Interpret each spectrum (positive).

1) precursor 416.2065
416.2063 = 999 [C23H30NO6+ (precursor)]
142.0863 = 477 [C7H12NO2+]
100.0757 = 355 [C5H10NO+]
82.0652 = 259 [C5H8N+]
205.0860 = 171 [C12H13O3+]
114.0914 = 159 [C6H12NO+]
140.1069 = 159 [C8H14NO+]
360.1436 = 148 [C19H22NO6+ loss of C4H8]
370.2010 = 116 [C22H28NO4+ loss of CH2O2]
259.0586 = 112
231.0651 = 100 [C13H11O4+]
231.1017 = 98 [C14H15O3+]
102.0914 = 91 [C5H12NO+]
315.1223 = 65 [C18H19O5+]
Assignment: [M+H]+ of C23H29NO6; probably Cc1c(C)c2c(OCC(=O)N3CCC(O)CC3)cc3c(c2oc1=O)CCC(C)(C)O3 or a near isomer. Class: Coumarins and derivatives. (p = 0.88). Retention 415 s.
Possible structures for C23H29NO6 [M+H]+ (probability): Cc1c(C)c2c(OCC(=O)N3CCC(O)CC3)cc3c(c2oc1=O)CCC(C)(C)O3, p=0.32; none of these, p=0.68

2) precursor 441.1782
441.1774 = 999 [C25H26N2NaO4+ (precursor)]
186.0762 = 213 [C8H12NO4+]
409.1779 = 140
129.0424 = 106 [C6H6N2Na+]
131.0580 = 95 [C6H8N2Na+]
258.9965 = 63
222.8996 = 62
76.9326 = 48
Assignment: Ion C25H26N2NaO4+, likely [M+Na]+ of C25H26N2O4; structure open. This ion alone may not settle the call. (p = 0.73). Retention 415 s.

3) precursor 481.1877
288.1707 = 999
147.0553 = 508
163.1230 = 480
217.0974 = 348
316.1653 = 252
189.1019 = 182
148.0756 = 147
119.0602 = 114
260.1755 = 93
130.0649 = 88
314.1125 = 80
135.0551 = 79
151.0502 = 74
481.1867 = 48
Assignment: Not annotated. Retention 412 s.

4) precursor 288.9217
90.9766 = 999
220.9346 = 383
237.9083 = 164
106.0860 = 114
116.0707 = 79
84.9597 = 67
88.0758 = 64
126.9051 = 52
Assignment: Reads as inorganic or metal-containing ion. (p = 0.80). Retention 429 s.

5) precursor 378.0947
258.0736 = 999 [C12H13NNaO4+]
378.0945 = 360 [C19H17NNaO6+ (precursor)]
259.0576 = 209 [C12H12NaO5+]
332.1849 = 202
95.0855 = 151 [C7H11+]
290.1389 = 125
177.0547 = 112 [C10H9O3+]
180.0787 = 89 [C11H11NNa+]
234.0756 = 78 [C12H12NO4+]
181.0858 = 72 [C10H13O3+]
258.0467 = 67
294.1518 = 53
163.0757 = 43 [C10H11O2+]
211.0946 = 42
Assignment: Ion C19H17NNaO6+, likely [M+Na]+ of C19H17NO6; structure open. Class: Cinnamic acids and derivatives. (p = 0.90). Retention 418 s.
Possible structures for C19H17NO6 [M+Na]+ (probability): COc1cc(C=CC(=O)NC(=O)c2ccccc2O)ccc1OC(C)=O, p=0.45; COc1cc(C=CC(=O)Nc2ccccc2C(=O)O)ccc1OC(C)=O (in silico), p=0.03; none of these, p=0.52

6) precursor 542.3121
542.3123 = 999 [C32H40N5O3+ (precursor)]
91.0542 = 697 [C7H7+]
174.1278 = 356 [C12H16N+]
256.1080 = 161 [C14H14N3O2+]
240.1136 = 65 [C14H14N3O+]
324.1707 = 61 [C19H22N3O2+]
414.2179 = 51 [C26H28N3O2+]
82.0653 = 45 [C5H8N+]
84.0809 = 44 [C5H10N+]
144.0813 = 43 [C10H10N+]
346.1555 = 25
241.0840 = 23
Assignment: [M+H]+ of C32H39N5O3; probably CC(C)CC(C(=O)NC1CCN(Cc2ccccc2)CC1)N1C(=O)N2CCc3c([nH]c4ccccc34)C2(C)C1=O or a near isomer. Class: Carboxylic acids and derivatives. (p = 0.81). Retention 411 s.
Possible structures for C32H39N5O3 [M+H]+ (probability): CC(C)CC(C(=O)NC1CCN(Cc2ccccc2)CC1)N1C(=O)N2CCc3c([nH]c4ccccc34)C2(C)C1=O, p=0.81; none of these, p=0.19

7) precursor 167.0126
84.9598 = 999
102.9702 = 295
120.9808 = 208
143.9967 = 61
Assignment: Reads as inorganic or metal-containing ion. (p = 0.80). Retention 435 s.

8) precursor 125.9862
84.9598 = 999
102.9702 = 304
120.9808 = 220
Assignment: Reads as calcium adduct ion (CaC3H4NO2+). (p = 0.65). Retention 428 s.

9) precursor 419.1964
163.0866 = 999 [C9H11N2O+]
107.0603 = 732 [C6H7N2+]
419.1964 = 621 [C25H27N2O4+ (precursor)]
109.0760 = 593 [C6H9N2+]
135.0915 = 413 [C8H11N2+]
110.0601 = 289 [C6H8NO+]
164.0945 = 266 [C9H12N2O+•]
149.0598 = 219 [C9H9O2+]
257.1166 = 157 [C16H17O3+]
133.0645 = 149 [C9H9O+]
106.0652 = 148 [C7H8N+]
283.1339 = 124
401.1873 = 87
121.0647 = 77 [C8H9O+]
Assignment: Ion C25H27N2O4+, likely [M+H]+ of C25H26N2O4; structure open. (p = 0.78). Retention 414 s.

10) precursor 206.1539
91.0542 = 999 [C7H7+]
115.9642 = 319
206.1541 = 225 [C13H20NO+ (precursor)]
133.9747 = 160
84.9597 = 67
116.9715 = 66
113.9635 = 59
99.0806 = 50 [C6H11O+]
165.9904 = 47
74.9389 = 45
Assignment: Best ion formula, uncertain: C13H20NO+. (p = 0.89). Retention 419 s.

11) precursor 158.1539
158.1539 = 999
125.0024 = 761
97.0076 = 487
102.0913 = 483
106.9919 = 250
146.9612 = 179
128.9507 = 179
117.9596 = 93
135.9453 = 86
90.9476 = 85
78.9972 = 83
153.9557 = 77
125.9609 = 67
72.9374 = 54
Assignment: Best ion formula, uncertain: C9H20NO+. Much of the strong signal is not assigned to this ion. Retention 431 s.

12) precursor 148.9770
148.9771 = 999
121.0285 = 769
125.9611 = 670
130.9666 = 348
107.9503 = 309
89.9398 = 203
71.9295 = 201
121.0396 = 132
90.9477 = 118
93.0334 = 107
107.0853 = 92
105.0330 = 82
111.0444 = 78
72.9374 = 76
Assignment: Reads as iron adduct ion (FeC2H7NO3+). (p = 0.97). Retention 405 s.

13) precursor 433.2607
433.2607 = 999 [C23H34FN4O3+ (precursor)]
112.0756 = 867 [C6H10NO+]
70.0655 = 681 [C4H8N+ pyrrolinium (proline/pyrrolidine immonium)]
336.2087 = 289 [C18H27FN3O2+ from *N1CCC(C(=O)NC(C(=O)NCc2ccc(F)cc2)C(C)C)CC1]
211.1446 = 193
183.1494 = 102 [C10H19N2O+ from *C1CCN(C(=O)C2CCCN2)CC1]
225.1409 = 71
72.0809 = 68 [C4H10N+ valine immonium]
314.3905 = 49
105.9408 = 47
334.2414 = 43
192.0266 = 40
Assignment: Likely CC(C)C(NC(=O)C1CCN(C(=O)C2CCCN2)CC1)C(=O)NCc1ccc(F)cc1 (C23H33FN4O3, [M+H]+). Class: Carboxylic acids and derivatives. (p = 0.70). Retention 426 s.
Possible structures for C23H33FN4O3 [M+H]+ (probability): CC(C)C(NC(=O)C1CCN(C(=O)C2CCCN2)CC1)C(=O)NCc1ccc(F)cc1, p=0.70; none of these, p=0.30

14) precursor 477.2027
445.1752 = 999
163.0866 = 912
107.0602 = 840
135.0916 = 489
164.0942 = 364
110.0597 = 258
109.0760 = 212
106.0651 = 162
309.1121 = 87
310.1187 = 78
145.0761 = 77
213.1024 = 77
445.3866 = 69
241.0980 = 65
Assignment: Tentative formulas, best first: C27H29N2O6+ 0.13. Retention 420 s.

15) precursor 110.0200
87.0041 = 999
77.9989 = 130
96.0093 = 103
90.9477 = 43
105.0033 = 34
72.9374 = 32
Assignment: Reads as magnesium adduct ion (MgC2H4N3O+). (p = 0.92). Retention 423 s.

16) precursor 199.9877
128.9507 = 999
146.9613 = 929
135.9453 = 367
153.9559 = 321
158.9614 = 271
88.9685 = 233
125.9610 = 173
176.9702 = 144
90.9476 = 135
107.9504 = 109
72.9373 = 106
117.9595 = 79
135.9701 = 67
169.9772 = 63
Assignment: Reads as inorganic or metal-containing ion. (p = 0.80). Retention 417 s.

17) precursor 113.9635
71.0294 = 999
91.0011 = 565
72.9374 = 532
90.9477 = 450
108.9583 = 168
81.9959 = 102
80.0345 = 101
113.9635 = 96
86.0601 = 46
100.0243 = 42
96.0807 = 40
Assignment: Reads as iron adduct ion (FeC2H4NO+). (p = 0.97). Retention 434 s.

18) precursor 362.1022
95.0127 = 999 [C5H3O2+]
362.1021 = 579 [C21H16NO5+ (precursor)]
269.0807 = 434 [C16H13O4+ loss of C5H3NO]
121.0283 = 150 [C7H5O2+]
294.0757 = 147 [C17H12NO4+ loss of C4H4O]
Assignment: Tentatively COc1ccc(-c2c(NC(=O)c3ccco3)oc3ccccc3c2=O)cc1 or a related isomer (C21H15NO5, [M+H]+). Class: Isoflavonoids. (p = 0.51). Retention 416 s.
Possible structures for C21H15NO5 [M+H]+ (probability): COc1cccc(-c2c(NC(=O)c3ccco3)oc3ccccc3c2=O)c1, p=0.30; COc1ccc(-c2c(NC(=O)c3ccco3)oc3ccccc3c2=O)cc1, p=0.09; none of these, p=0.61

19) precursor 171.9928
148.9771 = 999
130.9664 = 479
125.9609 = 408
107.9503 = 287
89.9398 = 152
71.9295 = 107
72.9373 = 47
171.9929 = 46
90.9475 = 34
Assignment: Reads as inorganic or metal-containing ion. (p = 0.80). Retention 431 s.

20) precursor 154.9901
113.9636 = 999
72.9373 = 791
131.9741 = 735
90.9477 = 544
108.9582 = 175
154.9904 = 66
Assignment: Reads as inorganic or metal-containing ion. (p = 0.80). Retention 430 s.

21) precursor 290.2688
290.2687 = 999 [C16H36NO3+ (precursor)]
242.2475 = 401 [C15H32NO+ loss of CH4O2]
88.0758 = 159 [C4H10NO+]
74.0602 = 61 [C3H8NO+]
118.0858 = 47 [C5H12NO2+]
90.9766 = 46
134.9838 = 40
159.1833 = 38
Assignment: Best ion formula, uncertain: C16H36NO3+. (p = 0.50). Retention 427 s.
Possible structures for C16H36NO3 [M]+ (probability): dodecyl-hydroxy-bis(2-hydroxyethyl)azanium, CCCCCCCCCCCC[N+](O)(CCO)CCO, p=0.43; none of these, p=0.57

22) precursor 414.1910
368.1856 = 999 [C22H26NO4+ loss of CH2O2]
217.0862 = 528 [C13H13O3+]
229.0862 = 456 [C14H13O3+]
274.1067 = 365 [C15H16NO4+]
180.1017 = 341 [C10H14NO2+]
95.0856 = 310 [C7H11+]
201.0911 = 197 [C13H13O2+]
257.0811 = 194 [C15H13O4+]
140.1068 = 143 [C8H14NO+]
286.1075 = 117 [C16H16NO4+]
112.1120 = 104 [C7H14N+]
153.1147 = 77
216.0784 = 63
396.1796 = 60 [C23H26NO5+ loss of H2O]
Assignment: Tentatively O=C(COc1ccc2c3c(c(=O)oc2c1)CCCC3)NCC1CCC(C(=O)O)CC1 or a related isomer (C23H27NO6, [M+H]+). Class: Coumarins and derivatives. (p = 0.52). Retention 403 s.
Possible structures for C23H27NO6 [M+H]+ (probability): Cc1c(OCC(=O)NCC2CCC(C(=O)O)CC2)ccc2c3c(c(=O)oc12)CCC3, p=0.08; O=C(COc1ccc2c3c(c(=O)oc2c1)CCCC3)NCC1CCC(C(=O)O)CC1, p=0.04; none of these, p=0.88

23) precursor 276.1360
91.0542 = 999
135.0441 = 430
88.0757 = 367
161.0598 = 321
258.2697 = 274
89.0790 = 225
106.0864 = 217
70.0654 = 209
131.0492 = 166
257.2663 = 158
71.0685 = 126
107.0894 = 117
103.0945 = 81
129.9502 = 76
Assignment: Tentative formulas, best first: C12H23NO4P+ 0.59; C13H23ClNO3+ 0.10. Assuming C12H23NO4P+: fragment formulas: 131.0492 C9H7O+, 91.0542 C7H7+, 88.0757 C4H10NO+, 70.0654 C4H8N+. Retention 412 s.

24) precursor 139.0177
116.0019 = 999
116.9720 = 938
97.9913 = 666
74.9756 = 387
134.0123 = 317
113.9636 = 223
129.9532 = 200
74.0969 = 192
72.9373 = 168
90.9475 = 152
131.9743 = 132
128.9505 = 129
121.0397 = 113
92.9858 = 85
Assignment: Reads as inorganic or metal-containing ion. (p = 0.80). Retention 436 s.

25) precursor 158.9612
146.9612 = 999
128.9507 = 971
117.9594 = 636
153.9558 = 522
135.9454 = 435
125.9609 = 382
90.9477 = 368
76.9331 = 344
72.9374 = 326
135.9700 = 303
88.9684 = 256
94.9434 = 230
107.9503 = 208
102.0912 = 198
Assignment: Reads as inorganic or metal-containing ion. (p = 0.80). Retention 426 s.

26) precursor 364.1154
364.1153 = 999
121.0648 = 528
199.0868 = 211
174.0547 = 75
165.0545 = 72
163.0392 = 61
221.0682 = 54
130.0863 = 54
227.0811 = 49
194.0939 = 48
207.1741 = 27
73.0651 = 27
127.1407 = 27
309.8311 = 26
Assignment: No confident match or formula. Retention 424 s.

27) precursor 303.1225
207.0651 = 999 [C11H11O4+ from *Cc1c(O)c2c(c(C)c1OC)COC2=O]
177.0547 = 181 [C10H9O3+]
159.0436 = 132 [C10H7O2+]
195.0657 = 87 [C10H11O4+ from *c1c(O)c2c(c(C)c1OC)COC2=O]
275.1270 = 57 [C16H19O4+ loss of CO]
303.1187 = 31
Assignment: Likely mycophenolic acid, COc1c(C)c2c(c(O)c1CC=C(C)CCC(=O)O)C(=O)OC2 (C17H20O6, [M+H-H2O]+). Class: Isocoumarans. (p = 0.86). Retention 403 s.
Possible structures for C17H20O6 [M+H-H2O]+ (probability): mycophenolic acid, COc1c(C)c2c(c(O)c1CC=C(C)CCC(=O)O)C(=O)OC2, p=0.86; COc1c(C)c2c(c(O)c1CC=C(C)CCC(=O)O)CC(=O)O2, p=0.03; none of these, p=0.11

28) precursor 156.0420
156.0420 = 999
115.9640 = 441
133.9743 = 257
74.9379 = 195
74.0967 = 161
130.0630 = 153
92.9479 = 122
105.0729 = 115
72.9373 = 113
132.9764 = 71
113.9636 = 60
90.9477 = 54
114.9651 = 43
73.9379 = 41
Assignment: Reads as inorganic or metal-containing ion. (p = 0.80). Retention 443 s.

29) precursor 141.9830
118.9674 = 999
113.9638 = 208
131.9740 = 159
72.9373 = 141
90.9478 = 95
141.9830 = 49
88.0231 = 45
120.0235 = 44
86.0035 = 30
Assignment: Reads as inorganic or metal-containing ion. (p = 0.80). Retention 415 s.

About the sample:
Acquired on: Q Exactive
Study design: A mixture of natural products from the NIH collection was analysed by LC-MS on a Q Exactive.
Preparation in this study: Natural products mixture analysed on a Q Exactive with a 10 cm C18 column.
Sample: material: NIH natural products mixture; method: Q Exactive, C18 column 10 cm
Study: NIH NP mixture UV
Keywords: NIH Natural products
